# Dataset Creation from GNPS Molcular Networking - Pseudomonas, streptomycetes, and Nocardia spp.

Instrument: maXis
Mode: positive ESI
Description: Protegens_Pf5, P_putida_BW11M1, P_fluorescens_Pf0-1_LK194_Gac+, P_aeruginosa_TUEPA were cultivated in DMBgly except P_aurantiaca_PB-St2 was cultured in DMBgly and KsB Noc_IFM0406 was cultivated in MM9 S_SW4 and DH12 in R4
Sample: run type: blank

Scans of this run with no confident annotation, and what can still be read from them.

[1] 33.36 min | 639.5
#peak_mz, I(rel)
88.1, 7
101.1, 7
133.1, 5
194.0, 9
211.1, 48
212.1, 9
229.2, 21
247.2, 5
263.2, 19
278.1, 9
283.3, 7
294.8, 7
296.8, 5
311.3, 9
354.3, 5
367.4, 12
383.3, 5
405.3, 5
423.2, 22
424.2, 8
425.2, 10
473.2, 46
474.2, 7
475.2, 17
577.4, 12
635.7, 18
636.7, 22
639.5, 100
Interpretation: Tentative composition C34H72NO9+. What was isolated is the M+1 isotope of that ion.

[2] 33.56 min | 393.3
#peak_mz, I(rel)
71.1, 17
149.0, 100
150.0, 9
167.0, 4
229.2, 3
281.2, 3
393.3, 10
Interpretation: C22H42NaO4+; most likely C22H42O4 as [M+Na]+. No structure assigned.

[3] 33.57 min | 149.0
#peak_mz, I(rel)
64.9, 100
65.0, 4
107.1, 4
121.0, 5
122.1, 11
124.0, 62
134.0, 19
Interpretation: Composition C8H5O3+; not identified further.

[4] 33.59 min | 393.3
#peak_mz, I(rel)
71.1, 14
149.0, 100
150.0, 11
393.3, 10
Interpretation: C22H42NaO4+; most likely C22H42O4 as [M+Na]+. No structure assigned.

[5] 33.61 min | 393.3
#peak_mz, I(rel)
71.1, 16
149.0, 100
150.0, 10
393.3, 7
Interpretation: C22H42NaO4+; most likely C22H42O4 as [M+Na]+. No structure assigned.

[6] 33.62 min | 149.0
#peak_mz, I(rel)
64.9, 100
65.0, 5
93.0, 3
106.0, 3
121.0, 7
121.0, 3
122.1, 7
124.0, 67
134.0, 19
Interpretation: Composition C8H5O3+; not identified further.

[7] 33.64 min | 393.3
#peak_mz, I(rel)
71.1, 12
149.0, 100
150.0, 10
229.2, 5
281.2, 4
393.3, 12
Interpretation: C22H42NaO4+; most likely C22H42O4 as [M+Na]+. No structure assigned.

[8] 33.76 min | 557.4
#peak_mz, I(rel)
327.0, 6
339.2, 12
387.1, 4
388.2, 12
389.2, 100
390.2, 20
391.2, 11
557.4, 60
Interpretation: Tentative composition C30H62NaO3S2+. Estimated probability 0.57.
Chance of each structure for C30H62O3S2 [M+Na]+: CCCCCCCCCCCCSCCOCCOCCS(=O)CCCCCCCCCCCC (in silico): 0.13; something else: 0.87

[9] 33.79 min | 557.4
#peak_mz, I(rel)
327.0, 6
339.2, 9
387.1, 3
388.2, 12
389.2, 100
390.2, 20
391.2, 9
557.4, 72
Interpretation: Tentative composition C30H62NaO3S2+. Estimated probability 0.57.
Chance of each structure for C30H62O3S2 [M+Na]+: CCCCCCCCCCCCSCCOCCOCCS(=O)CCCCCCCCCCCC (in silico): 0.13; something else: 0.87

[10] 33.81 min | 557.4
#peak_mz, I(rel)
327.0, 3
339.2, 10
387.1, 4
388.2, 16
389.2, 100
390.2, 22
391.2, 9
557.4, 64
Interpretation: Tentative composition C30H62NaO3S2+. Estimated probability 0.57.
Chance of each structure for C30H62O3S2 [M+Na]+: CCCCCCCCCCCCSCCOCCOCCS(=O)CCCCCCCCCCCC (in silico): 0.13; something else: 0.87

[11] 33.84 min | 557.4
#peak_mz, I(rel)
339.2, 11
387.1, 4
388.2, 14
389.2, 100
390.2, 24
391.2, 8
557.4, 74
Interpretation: Tentative composition C30H62NaO3S2+. Estimated probability 0.57.
Chance of each structure for C30H62O3S2 [M+Na]+: CCCCCCCCCCCCSCCOCCOCCS(=O)CCCCCCCCCCCC (in silico): 0.13; something else: 0.87

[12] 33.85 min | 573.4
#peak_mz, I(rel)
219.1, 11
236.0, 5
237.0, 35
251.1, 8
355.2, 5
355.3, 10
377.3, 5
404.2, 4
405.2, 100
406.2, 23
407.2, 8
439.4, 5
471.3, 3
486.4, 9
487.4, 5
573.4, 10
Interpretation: Tentative composition C30H62NaO4S2+. Estimated probability 0.63.

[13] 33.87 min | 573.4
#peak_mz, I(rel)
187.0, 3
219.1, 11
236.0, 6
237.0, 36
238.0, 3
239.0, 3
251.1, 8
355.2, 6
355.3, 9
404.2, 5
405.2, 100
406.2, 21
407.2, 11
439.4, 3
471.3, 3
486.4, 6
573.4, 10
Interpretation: Tentative composition C30H62NaO4S2+. Estimated probability 0.63.

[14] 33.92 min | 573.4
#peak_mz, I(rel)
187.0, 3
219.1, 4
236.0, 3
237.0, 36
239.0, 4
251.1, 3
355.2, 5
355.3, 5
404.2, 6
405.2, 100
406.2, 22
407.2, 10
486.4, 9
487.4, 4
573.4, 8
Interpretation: Tentative composition C30H62NaO4S2+. Estimated probability 0.63.

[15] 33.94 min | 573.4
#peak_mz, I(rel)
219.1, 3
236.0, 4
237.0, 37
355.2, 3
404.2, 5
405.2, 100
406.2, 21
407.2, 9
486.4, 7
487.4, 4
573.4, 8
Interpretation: Tentative composition C30H62NaO4S2+. Estimated probability 0.63.

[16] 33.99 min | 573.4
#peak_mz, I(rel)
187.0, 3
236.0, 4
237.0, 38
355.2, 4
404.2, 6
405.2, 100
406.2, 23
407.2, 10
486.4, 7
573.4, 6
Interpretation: Tentative composition C30H62NaO4S2+. Estimated probability 0.63.

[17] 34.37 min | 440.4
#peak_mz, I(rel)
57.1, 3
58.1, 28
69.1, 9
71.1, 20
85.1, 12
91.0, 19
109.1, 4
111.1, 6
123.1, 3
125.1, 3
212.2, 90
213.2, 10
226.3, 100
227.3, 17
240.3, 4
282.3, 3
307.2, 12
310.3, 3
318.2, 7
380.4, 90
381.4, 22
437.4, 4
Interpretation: C28H58NO2+; most likely C28H57NO2 as [M+H]+. No structure assigned. Estimated probability 0.88.

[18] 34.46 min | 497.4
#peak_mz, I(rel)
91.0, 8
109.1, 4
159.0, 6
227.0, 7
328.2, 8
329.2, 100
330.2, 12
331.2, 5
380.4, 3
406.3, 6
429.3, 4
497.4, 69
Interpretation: Tentative composition C28H58NaO3S+. Estimated probability 0.57.

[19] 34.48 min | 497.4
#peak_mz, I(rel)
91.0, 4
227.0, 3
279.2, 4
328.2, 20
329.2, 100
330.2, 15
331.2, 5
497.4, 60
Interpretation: Tentative composition C28H58NaO3S+. Estimated probability 0.57.
